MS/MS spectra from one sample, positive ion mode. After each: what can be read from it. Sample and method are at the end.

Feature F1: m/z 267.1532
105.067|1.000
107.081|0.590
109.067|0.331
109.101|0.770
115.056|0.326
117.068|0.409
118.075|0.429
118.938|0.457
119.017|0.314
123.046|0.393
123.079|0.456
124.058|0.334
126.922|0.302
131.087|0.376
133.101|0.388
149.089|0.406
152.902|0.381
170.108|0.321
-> Fragments with one fitting formula: 133.101 C10H13+, 109.101 C8H13+, 107.081 C3H11N2O2+. Formula: undetermined. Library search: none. Retention 25.3 min.

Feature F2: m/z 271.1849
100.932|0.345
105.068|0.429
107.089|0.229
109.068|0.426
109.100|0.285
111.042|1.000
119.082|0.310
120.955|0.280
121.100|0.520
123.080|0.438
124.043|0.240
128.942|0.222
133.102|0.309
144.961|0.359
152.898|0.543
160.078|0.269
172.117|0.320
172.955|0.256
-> Formula: undetermined. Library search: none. Retention 25.3 min.

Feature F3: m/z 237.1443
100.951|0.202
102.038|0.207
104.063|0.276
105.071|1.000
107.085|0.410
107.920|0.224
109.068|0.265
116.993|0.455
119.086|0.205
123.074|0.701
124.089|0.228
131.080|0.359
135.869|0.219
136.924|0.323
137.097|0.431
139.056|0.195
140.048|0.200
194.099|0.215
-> Formula: undetermined. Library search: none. Retention 25.5 min.

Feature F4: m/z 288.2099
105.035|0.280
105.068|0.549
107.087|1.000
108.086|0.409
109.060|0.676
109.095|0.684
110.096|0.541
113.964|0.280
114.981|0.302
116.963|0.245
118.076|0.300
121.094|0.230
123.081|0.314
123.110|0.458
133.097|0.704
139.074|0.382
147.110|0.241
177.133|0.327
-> Formula: undetermined. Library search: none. Retention 25.5 min.

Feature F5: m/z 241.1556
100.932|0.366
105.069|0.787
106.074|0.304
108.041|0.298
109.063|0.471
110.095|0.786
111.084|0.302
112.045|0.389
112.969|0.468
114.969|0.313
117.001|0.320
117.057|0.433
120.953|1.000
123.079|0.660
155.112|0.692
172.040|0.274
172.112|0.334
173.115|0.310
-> Ion formula probably C12H21N2O3+. A better scan would help confirm this. Some main peaks are unassigned, so the spectrum may be mixed. Retention 25.4 min.

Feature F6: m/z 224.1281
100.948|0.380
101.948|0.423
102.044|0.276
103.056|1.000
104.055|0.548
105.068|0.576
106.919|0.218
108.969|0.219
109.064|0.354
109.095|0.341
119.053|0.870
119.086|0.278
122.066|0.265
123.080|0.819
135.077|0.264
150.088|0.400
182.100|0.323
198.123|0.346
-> Ion formula probably C12H18NO3+. Some main peaks are unassigned, so the spectrum may be mixed. Retention 25.3 min.

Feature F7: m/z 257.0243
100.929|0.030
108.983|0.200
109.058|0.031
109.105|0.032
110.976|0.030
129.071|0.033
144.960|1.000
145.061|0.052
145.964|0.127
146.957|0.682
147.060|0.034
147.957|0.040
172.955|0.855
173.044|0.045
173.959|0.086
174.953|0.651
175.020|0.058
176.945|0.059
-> Likely inorganic or metal-containing ion. (p = 0.80). Retention 25.4 min.

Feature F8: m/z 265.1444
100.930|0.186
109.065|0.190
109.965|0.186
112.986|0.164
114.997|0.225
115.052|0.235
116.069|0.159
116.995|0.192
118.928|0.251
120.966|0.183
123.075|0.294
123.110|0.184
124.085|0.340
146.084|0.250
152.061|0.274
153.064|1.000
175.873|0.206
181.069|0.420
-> Ion formula probably C15H21O4+. A better scan would help confirm this. Some main peaks are unassigned, so the spectrum may be mixed. Retention 25.4 min.

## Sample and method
Instrument: 6530 QTOF/MS
Run type: blank
Dataset: sildenafil oral dosing in vivo data at rat, mouse
MassIVE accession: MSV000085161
